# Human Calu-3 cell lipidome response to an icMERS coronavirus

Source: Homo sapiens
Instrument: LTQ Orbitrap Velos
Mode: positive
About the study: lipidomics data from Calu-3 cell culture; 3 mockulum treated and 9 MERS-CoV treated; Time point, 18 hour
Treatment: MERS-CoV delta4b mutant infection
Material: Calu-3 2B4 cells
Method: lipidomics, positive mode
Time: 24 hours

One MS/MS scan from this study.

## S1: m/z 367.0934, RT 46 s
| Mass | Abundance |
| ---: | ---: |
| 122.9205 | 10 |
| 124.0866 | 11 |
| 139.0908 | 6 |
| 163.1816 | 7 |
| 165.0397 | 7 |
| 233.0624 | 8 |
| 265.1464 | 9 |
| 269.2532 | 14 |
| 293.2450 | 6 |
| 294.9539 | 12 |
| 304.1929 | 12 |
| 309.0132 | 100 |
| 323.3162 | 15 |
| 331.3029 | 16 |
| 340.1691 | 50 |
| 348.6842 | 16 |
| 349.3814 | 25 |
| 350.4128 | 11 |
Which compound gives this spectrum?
Fragments with one fitting formula: 124.0866 C6H10N3+.
